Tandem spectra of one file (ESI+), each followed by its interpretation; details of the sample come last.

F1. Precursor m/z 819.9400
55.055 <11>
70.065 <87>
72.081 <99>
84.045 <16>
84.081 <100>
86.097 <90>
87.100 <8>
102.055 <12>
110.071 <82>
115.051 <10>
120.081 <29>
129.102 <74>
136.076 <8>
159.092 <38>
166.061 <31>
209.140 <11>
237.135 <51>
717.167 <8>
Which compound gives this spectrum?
Low-mass fragments fit 110.071 C5H8N3+, 86.097 C5H12N+, 84.081 C5H10N+, 72.081 C4H10N+, 70.065 C4H8N+. Often a marker: 110.071 (histidine immonium), 86.097 (leucine or isoleucine immonium), 84.081 (lysine or pipecolate immonium); isomers are possible. It comes off at 240 s.

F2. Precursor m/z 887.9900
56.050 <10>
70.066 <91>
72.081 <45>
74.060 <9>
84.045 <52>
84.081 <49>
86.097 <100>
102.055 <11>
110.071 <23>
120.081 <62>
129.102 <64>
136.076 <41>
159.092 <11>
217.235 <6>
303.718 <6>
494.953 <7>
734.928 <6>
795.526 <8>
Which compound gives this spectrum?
Low-mass fragments fit 129.102 C6H13N2O+, 120.081 C8H10N+, 86.097 C5H12N+, 84.045 C4H6NO+, 70.066 C4H8N+. Often a marker: 120.081 (phenylalanine immonium), 86.097 (leucine or isoleucine immonium), 84.045 (glutamate or glutamine fragment); isomers are possible. It comes off at 262 s.

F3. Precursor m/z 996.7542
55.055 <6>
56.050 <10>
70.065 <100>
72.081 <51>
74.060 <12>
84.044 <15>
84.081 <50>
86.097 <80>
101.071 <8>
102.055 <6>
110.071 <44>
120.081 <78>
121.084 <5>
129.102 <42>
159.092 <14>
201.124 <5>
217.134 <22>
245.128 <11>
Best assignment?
Low-mass fragments fit 120.081 C8H10N+, 86.097 C5H12N+, 84.081 C5H10N+, 72.081 C4H10N+, 70.065 C4H8N+. Often a marker: 120.081 (phenylalanine immonium), 86.097 (leucine or isoleucine immonium), 84.081 (lysine or pipecolate immonium); isomers are possible. It comes off at 276 s.

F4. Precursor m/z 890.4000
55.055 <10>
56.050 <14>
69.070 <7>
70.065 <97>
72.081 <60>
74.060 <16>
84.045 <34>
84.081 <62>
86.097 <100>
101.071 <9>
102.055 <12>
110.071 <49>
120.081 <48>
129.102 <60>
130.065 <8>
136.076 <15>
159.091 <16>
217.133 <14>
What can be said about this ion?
Low-mass fragments fit 129.102 C6H13N2O+, 86.097 C5H12N+, 84.081 C5H10N+, 72.081 C4H10N+, 70.065 C4H8N+. Often a marker: 86.097 (leucine or isoleucine immonium), 84.081 (lysine or pipecolate immonium), 70.065 (proline immonium); isomers are possible. It comes off at 266 s.

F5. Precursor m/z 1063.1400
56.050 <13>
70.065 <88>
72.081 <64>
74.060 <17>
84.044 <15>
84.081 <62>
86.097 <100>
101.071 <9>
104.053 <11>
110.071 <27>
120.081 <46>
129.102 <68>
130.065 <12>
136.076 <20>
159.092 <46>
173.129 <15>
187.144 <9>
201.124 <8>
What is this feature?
Low-mass fragments fit 129.102 C6H13N2O+, 86.097 C5H12N+, 84.081 C5H10N+, 72.081 C4H10N+, 70.065 C4H8N+. Often a marker: 86.097 (leucine or isoleucine immonium), 84.081 (lysine or pipecolate immonium), 70.065 (proline immonium); isomers are possible. It comes off at 266 s.

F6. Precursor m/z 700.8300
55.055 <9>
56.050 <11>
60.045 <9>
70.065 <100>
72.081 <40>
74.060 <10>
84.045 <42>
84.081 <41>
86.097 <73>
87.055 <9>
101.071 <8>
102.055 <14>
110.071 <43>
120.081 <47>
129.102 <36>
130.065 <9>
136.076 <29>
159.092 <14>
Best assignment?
Low-mass fragments fit 120.081 C8H10N+, 110.071 C5H8N3+, 86.097 C5H12N+, 84.045 C4H6NO+, 70.065 C4H8N+. Often a marker: 120.081 (phenylalanine immonium), 110.071 (histidine immonium), 86.097 (leucine or isoleucine immonium); isomers are possible. It comes off at 274 s.

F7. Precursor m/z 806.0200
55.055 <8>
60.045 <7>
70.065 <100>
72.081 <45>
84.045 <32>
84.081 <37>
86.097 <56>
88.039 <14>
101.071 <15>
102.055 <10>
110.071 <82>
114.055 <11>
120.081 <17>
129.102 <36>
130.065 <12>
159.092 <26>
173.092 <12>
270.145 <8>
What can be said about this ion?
Low-mass fragments fit 110.071 C5H8N3+, 86.097 C5H12N+, 84.081 C5H10N+, 72.081 C4H10N+, 70.065 C4H8N+. Often a marker: 110.071 (histidine immonium), 86.097 (leucine or isoleucine immonium), 84.081 (lysine or pipecolate immonium); isomers are possible. It comes off at 241 s.

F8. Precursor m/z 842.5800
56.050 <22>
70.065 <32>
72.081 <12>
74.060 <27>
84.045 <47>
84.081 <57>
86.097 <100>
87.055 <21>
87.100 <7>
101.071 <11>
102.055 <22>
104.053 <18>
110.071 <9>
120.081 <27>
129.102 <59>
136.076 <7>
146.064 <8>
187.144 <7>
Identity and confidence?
Low-mass fragments fit 129.102 C6H13N2O+, 86.097 C5H12N+, 84.081 C5H10N+, 84.045 C4H6NO+, 70.065 C4H8N+. Often a marker: 86.097 (leucine or isoleucine immonium), 84.081 (lysine or pipecolate immonium), 84.045 (glutamate or glutamine fragment); isomers are possible. It comes off at 261 s.

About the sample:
Source: Mus musculus
Acquired on: Q Exactive
Study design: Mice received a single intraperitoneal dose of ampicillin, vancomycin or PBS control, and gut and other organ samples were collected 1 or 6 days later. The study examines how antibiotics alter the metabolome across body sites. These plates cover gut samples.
Extract: methanol-water (1:1)
Method: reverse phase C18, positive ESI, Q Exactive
Material: liver
Title: ABX 3D Mouse Plates 1-16
MassIVE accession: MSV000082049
